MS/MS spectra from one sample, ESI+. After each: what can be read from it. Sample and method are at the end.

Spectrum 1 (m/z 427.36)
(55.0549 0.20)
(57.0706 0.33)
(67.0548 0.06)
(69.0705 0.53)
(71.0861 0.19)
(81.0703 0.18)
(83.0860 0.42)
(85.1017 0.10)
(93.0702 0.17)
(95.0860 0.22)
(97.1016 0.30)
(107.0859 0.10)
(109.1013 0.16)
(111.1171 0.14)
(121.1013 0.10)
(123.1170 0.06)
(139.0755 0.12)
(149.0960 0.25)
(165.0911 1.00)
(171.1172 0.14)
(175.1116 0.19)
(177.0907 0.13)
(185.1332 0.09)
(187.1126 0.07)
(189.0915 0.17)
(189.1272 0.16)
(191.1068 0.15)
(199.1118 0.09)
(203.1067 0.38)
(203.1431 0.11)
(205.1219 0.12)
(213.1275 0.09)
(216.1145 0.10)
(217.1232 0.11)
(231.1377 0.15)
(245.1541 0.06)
By mass alone: 171.1172 C13H15+, 149.0960 C10H13O+, 111.1171 C8H15+, 109.1013 C8H13+, 107.0859 C8H11+, 97.1016 C7H13+, 95.0860 C7H11+, 93.0702 C7H9+, 85.1017 C6H13+, 83.0860 C6H11+, 81.0703 C6H9+, 71.0861 C5H11+, 69.0705 C5H9+, 67.0548 C5H7+, 55.0549 C4H7+. Elutes at 9.0 min.

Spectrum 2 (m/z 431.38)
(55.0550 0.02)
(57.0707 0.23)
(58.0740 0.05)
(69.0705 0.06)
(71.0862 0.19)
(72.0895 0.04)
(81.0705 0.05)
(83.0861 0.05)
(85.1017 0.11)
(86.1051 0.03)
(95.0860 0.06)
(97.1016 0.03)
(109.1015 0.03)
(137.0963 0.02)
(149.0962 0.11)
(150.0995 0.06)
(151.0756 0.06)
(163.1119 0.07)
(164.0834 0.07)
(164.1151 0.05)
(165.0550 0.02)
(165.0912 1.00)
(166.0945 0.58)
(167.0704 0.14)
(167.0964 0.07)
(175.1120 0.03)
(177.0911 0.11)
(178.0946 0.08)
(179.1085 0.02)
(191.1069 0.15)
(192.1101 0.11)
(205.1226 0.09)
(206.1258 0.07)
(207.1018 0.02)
By mass alone: 163.1119 C11H15O+, 151.0756 C9H11O2+, 149.0962 C10H13O+, 95.0860 C7H11+, 85.1017 C6H13+, 81.0705 C6H9+, 71.0862 C5H11+, 69.0705 C5H9+. Elutes at 9.0 min.

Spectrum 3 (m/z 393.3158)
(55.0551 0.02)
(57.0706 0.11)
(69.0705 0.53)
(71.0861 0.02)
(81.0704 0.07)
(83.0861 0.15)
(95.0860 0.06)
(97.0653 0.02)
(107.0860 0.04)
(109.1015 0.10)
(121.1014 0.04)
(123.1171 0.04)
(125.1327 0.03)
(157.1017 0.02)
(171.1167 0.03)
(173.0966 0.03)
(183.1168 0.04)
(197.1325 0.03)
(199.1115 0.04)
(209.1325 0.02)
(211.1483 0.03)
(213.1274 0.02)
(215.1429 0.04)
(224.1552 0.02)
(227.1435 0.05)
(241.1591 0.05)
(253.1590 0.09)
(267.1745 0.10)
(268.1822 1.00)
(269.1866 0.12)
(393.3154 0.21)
By mass alone: 109.1015 C8H13+, 95.0860 C7H11+, 83.0861 C6H11+, 81.0704 C6H9+, 69.0705 C5H9+, 57.0706 C4H9+. Elutes at 9.0 min.

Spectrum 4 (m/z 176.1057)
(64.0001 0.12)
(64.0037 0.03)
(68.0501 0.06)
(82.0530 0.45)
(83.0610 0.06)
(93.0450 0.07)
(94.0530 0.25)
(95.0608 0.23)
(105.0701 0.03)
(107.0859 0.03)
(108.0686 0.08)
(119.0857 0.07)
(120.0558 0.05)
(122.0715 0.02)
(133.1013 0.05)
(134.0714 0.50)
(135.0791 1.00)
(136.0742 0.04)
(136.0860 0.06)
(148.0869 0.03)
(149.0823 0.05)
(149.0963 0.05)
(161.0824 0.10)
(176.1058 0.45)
By mass alone: 161.0824 C8H9N4+, 134.0714 C7H8N3+, 119.0857 C9H11+, 68.0501 C4H6N+. Elutes at 9.0 min.

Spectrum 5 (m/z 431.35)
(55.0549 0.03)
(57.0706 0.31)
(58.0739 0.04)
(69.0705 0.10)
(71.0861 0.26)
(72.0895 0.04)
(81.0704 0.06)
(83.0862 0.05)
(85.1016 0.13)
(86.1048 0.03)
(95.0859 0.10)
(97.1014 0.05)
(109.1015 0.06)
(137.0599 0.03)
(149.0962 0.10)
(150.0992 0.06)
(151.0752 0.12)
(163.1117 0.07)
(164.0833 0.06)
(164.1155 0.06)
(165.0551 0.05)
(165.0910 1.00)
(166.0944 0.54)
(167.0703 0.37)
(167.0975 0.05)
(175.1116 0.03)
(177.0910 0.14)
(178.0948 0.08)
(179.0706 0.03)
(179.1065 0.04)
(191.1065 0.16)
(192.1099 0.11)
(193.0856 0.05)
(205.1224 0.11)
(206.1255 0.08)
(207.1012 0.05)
By mass alone: 163.1117 C11H15O+, 149.0962 C10H13O+, 109.1015 C8H13+, 95.0859 C7H11+, 85.1016 C6H13+, 83.0862 C6H11+, 81.0704 C6H9+, 71.0861 C5H11+, 69.0705 C5H9+. Elutes at 9.0 min.

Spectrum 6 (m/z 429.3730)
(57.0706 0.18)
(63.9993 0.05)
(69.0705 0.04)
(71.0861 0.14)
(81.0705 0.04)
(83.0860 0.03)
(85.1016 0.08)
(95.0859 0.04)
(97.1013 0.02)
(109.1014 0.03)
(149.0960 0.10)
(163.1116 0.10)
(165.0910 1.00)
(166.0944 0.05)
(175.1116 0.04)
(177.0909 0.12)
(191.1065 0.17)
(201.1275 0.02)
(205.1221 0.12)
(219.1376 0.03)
By mass alone: 163.1116 C11H15O+, 149.0960 C10H13O+, 85.1016 C6H13+, 71.0861 C5H11+. Elutes at 9.0 min.

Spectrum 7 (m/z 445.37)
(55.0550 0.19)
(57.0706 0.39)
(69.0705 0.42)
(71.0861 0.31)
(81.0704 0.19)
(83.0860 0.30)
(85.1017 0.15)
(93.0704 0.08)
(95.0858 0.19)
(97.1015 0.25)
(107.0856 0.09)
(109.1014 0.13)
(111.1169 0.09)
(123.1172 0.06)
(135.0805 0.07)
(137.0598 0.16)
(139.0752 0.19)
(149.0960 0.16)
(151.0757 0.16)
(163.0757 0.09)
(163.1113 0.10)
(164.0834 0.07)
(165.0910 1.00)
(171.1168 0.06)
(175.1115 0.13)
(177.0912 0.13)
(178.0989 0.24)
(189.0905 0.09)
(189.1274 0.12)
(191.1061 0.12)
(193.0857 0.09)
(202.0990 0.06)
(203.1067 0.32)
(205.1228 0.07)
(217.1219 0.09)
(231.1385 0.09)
By mass alone: 171.1168 C13H15+, 151.0757 C9H11O2+, 149.0960 C10H13O+, 135.0805 C9H11O+, 111.1169 C8H15+, 109.1014 C8H13+, 107.0856 C8H11+, 97.1015 C7H13+, 95.0858 C7H11+, 93.0704 C7H9+, 85.1017 C6H13+, 83.0860 C6H11+, 81.0704 C6H9+, 71.0861 C5H11+, 69.0705 C5H9+. Elutes at 9.0 min.

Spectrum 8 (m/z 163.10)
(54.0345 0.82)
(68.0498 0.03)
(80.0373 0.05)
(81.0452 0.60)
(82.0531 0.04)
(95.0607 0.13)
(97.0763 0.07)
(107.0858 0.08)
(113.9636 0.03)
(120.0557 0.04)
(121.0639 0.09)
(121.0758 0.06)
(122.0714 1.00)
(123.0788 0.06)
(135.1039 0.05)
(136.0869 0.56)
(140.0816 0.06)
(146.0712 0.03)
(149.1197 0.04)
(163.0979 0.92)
By mass alone: 107.0858 C8H11+, 95.0607 C5H7N2+, 81.0452 C4H5N2+. Elutes at 9.0 min.

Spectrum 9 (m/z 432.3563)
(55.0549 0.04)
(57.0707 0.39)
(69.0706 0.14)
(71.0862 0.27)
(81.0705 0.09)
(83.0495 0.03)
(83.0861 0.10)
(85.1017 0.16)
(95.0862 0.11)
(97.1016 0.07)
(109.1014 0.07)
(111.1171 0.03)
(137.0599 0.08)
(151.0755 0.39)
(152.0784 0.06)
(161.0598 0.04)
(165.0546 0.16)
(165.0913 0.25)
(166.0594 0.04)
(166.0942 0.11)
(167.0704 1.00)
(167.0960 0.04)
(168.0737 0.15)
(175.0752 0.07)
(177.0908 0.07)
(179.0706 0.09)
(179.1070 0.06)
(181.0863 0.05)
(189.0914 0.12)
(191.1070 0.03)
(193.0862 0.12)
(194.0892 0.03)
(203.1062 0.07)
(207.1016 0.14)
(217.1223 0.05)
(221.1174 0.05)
By mass alone: 109.1014 C8H13+, 97.1016 C7H13+, 95.0862 C7H11+, 85.1017 C6H13+, 83.0861 C6H11+, 81.0705 C6H9+, 71.0862 C5H11+. Elutes at 9.0 min.

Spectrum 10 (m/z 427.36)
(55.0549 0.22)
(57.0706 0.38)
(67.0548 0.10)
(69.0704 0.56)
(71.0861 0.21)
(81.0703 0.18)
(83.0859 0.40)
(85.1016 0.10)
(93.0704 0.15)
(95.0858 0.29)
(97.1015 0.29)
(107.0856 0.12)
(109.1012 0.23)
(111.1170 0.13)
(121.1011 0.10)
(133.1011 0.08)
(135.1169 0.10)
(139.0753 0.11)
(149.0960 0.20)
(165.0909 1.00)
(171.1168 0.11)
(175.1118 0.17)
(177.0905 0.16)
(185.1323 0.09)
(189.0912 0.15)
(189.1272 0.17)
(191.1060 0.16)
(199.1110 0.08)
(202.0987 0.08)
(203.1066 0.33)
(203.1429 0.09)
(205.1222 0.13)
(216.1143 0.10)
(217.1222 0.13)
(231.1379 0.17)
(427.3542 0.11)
By mass alone: 171.1168 C13H15+, 149.0960 C10H13O+, 111.1170 C8H15+, 109.1012 C8H13+, 107.0856 C8H11+, 97.1015 C7H13+, 95.0858 C7H11+, 93.0704 C7H9+, 85.1016 C6H13+, 83.0859 C6H11+, 81.0703 C6H9+, 71.0861 C5H11+, 69.0704 C5H9+, 67.0548 C5H7+, 57.0706 C4H9+, 55.0549 C4H7+. Elutes at 9.0 min.

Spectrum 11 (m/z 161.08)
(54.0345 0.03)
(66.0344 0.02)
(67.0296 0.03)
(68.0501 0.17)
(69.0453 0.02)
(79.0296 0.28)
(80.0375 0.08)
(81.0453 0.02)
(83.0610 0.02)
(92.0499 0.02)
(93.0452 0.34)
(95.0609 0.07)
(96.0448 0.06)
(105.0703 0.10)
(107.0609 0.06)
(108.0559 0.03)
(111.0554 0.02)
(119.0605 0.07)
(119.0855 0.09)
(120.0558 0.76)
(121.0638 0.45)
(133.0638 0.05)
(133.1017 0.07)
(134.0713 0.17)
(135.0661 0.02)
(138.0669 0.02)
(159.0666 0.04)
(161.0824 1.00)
By mass alone: 107.0609 C6H7N2+, 96.0448 C5H6NO+, 95.0609 C5H7N2+, 93.0452 C5H5N2+, 79.0296 C4H3N2+, 68.0501 C4H6N+. Elutes at 9.1 min.

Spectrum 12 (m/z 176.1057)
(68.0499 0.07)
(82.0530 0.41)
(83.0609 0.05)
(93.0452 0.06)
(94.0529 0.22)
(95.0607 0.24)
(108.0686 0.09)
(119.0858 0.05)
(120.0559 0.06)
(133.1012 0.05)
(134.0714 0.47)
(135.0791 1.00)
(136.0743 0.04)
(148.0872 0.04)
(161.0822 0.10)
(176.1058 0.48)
By mass alone: 161.0822 C8H9N4+, 134.0714 C7H8N3+, 120.0559 C6H6N3+, 68.0499 C4H6N+. Elutes at 9.1 min.

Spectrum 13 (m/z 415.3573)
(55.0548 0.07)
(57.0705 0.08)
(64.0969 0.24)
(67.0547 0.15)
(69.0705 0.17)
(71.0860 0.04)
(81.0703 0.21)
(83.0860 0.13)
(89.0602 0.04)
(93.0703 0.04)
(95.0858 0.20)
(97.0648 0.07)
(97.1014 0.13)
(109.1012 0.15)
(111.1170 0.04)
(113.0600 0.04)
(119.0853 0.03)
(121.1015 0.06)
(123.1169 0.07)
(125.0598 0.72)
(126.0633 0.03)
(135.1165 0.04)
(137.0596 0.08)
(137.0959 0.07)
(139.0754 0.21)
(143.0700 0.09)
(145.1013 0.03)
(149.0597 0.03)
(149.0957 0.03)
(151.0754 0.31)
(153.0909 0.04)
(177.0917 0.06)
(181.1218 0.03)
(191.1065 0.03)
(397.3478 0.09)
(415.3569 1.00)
By mass alone: 125.0598 C7H9O2+, 113.0600 C6H9O2+, 111.1170 C8H15+, 109.1012 C8H13+, 97.1014 C7H13+, 97.0648 C6H9O+, 95.0858 C7H11+, 93.0703 C7H9+, 89.0602 C4H9O2+, 83.0860 C6H11+, 81.0703 C6H9+, 71.0860 C5H11+, 69.0705 C5H9+, 67.0547 C5H7+, 57.0705 C4H9+, 55.0548 C4H7+. Elutes at 9.1 min.

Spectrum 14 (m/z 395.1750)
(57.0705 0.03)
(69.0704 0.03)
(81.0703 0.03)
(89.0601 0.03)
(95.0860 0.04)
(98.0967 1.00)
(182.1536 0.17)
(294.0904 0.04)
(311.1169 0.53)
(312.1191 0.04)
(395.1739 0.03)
By mass alone: 98.0967 C6H12N+. Elutes at 9.1 min.

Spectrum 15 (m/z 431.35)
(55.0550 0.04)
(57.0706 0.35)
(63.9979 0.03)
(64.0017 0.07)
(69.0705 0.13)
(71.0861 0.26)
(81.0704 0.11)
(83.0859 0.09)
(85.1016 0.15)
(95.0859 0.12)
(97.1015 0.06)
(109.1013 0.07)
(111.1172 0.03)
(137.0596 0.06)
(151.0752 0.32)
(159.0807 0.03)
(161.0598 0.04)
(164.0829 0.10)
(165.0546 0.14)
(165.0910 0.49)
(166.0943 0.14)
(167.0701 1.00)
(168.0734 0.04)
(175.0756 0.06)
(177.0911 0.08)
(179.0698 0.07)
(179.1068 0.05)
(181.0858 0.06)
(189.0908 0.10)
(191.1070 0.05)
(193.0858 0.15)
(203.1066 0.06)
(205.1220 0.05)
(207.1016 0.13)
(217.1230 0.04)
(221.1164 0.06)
By mass alone: 109.1013 C8H13+, 97.1015 C7H13+, 95.0859 C7H11+, 85.1016 C6H13+, 83.0859 C6H11+, 81.0704 C6H9+, 71.0861 C5H11+, 69.0705 C5H9+, 57.0706 C4H9+. Elutes at 9.1 min.

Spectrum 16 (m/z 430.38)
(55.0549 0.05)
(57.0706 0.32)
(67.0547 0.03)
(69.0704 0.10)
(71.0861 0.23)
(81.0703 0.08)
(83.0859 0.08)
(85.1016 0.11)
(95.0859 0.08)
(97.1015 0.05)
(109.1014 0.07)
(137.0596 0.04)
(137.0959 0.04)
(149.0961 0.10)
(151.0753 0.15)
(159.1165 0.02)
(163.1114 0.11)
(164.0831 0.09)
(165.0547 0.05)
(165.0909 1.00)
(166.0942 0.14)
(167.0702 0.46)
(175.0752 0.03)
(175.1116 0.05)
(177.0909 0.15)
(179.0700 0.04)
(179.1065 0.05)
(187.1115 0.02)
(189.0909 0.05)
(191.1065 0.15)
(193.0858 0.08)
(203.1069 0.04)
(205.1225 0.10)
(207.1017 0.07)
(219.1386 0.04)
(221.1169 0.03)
By mass alone: 149.0961 C10H13O+, 109.1014 C8H13+, 95.0859 C7H11+, 85.1016 C6H13+, 83.0859 C6H11+, 81.0703 C6H9+, 71.0861 C5H11+, 69.0704 C5H9+. Elutes at 9.1 min.

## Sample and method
Species: Euphorbiaceae
Instrument: Q-Exactive Plus
Preparation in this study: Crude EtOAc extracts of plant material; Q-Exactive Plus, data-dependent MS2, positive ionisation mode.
Method: Q-Exactive Plus, ddMS2, positive mode
Extract: ethyl acetate
Setting: New Caledonia
Material: plant crude extract
Study: New Caledonian Euphorbiaceae part1
Keywords: euphorbiaceae, new-caledonia
